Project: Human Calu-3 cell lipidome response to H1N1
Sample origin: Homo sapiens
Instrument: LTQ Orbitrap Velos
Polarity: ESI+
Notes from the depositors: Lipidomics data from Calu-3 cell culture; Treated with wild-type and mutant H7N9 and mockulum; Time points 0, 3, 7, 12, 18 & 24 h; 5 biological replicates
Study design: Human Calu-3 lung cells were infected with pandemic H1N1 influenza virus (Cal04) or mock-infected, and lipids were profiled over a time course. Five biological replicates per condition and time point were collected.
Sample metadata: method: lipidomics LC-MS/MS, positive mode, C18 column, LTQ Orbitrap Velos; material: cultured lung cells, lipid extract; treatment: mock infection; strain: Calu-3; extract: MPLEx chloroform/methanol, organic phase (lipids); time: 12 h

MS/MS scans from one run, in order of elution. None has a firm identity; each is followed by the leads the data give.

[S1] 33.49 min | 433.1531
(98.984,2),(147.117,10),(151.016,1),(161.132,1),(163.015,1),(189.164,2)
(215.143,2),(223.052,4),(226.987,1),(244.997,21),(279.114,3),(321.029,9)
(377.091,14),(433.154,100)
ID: Mass differences fit C4H8 to 377.091. Fragments with one fitting formula: 161.132 C12H17+, 147.117 C11H15+. Formula candidates: C19H31O7P2+ (score 0.22, explains 100%).

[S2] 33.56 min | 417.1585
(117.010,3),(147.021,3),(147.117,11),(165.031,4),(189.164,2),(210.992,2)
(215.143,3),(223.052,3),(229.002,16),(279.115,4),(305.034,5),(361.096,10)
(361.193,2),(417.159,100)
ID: Tentatively CC(C)(C)c1ccc(OP2OCC3(COP(O)OC3)CO2)c(C(C)(C)C)c1 or a related isomer (C19H30O6P2, [M+H]+).
Candidates for C19H30O6P2 [M+H]+, with the chance of each: 0.35 CC(C)(C)c1ccc(OP2OCC3(COP(O)OC3)CO2)c(C(C)(C)C)c1; 0.65 not listed
Annotated peaks: 417.159 C19H31O6P2+ precursor; 361.096 C15H23O6P2+ (loss of C4H8); 305.034 C11H15O6P2+; 279.115 C15H20O3P+; 229.002 C5H11O6P2+; 223.052 C11H12O3P+; 215.143 C15H19O+; 210.992 C5H9O5P2+; 189.164 C14H21+; 147.117 C11H15+; 147.021 C5H8O3P+

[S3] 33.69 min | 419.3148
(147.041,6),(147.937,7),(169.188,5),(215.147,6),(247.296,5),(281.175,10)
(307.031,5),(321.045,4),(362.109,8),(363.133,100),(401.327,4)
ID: Composition C26H43O4+; not identified further. This scan alone may not settle the call. Some main peaks are unassigned, so the spectrum may be mixed.

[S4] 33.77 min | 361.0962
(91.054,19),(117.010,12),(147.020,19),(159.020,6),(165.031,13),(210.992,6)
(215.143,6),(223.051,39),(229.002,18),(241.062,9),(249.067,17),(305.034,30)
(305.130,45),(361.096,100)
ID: Likely calcium adduct ion: CaC17H21O6+.

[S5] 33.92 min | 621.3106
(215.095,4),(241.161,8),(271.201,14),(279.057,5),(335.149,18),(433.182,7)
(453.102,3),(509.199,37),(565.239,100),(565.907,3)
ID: Composition C33H51O7P2+; not identified further. This scan alone may not settle the call. Some main peaks are unassigned, so the spectrum may be mixed.

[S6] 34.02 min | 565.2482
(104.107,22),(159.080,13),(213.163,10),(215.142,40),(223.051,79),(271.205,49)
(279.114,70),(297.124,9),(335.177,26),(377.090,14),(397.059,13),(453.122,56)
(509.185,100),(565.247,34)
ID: Tentative composition C29H43O7P2+.
Annotated peaks: 565.247 C29H43O7P2+ precursor; 509.185 C25H35O7P2+ (loss of C4H8); 453.122 C21H27O7P2+; 397.059 C17H19O7P2+; 377.090 C15H23O7P2+; 335.177 C19H28O3P+; 297.124 C15H22O4P+; 279.114 C15H20O3P+; 271.205 C19H27O+; 223.051 C11H12O3P+; 215.142 C15H19O+; 213.163 C16H21+; 159.080 C11H11O+

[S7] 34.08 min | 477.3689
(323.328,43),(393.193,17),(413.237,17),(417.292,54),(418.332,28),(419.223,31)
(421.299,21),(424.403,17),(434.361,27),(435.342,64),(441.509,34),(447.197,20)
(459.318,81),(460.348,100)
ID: Tentative composition C28H49N2O4+.

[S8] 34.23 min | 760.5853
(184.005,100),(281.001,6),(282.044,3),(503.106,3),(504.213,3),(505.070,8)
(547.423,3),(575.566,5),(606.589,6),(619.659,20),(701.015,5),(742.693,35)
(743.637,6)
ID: Tentative composition C42H83NO8P+. Some main peaks are unassigned, so the spectrum may be mixed.

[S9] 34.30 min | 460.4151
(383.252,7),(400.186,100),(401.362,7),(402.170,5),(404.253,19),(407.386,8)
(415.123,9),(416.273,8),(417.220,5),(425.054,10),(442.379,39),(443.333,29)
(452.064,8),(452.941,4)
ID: Tentative composition C30H54NO2+. Some main peaks are unassigned, so the spectrum may be mixed.

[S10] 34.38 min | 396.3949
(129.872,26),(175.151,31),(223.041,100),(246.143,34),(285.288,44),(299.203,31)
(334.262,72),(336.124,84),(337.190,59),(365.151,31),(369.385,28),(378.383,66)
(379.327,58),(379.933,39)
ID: Mass differences fit H2O to 378.383, HCN to 369.385.

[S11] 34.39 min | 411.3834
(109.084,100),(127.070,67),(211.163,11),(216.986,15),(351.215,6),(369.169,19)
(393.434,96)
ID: Tentative composition C26H51O3+. This scan alone may not settle the call. Some main peaks are unassigned, so the spectrum may be mixed.

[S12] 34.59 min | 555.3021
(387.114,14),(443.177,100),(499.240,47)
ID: Likely formula C36H43O3P ([M+H]+, ion C36H44O3P+).
Annotated peaks: 499.240 C32H36O3P+ (loss of C4H8); 443.177 C28H28O3P+; 387.114 C24H20O3P+

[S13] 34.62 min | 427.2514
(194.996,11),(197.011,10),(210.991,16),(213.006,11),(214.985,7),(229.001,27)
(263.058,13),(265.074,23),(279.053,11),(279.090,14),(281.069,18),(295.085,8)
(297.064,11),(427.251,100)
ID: No annotation.

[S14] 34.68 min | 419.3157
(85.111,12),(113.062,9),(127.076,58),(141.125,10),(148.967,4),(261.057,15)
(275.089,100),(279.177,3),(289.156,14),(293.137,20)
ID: Tentative composition C26H43O4+. The call may need more than this one scan. Some main peaks are unassigned, so the spectrum may be mixed.

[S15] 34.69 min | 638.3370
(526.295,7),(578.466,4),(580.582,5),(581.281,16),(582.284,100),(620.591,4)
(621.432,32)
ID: Tentative composition C33H54NO7P2+. This ion alone may not settle the call.
Annotated peaks: 582.284 C30H48O7P2+•; 581.281 C30H47O7P2+ (loss of C3H7N)
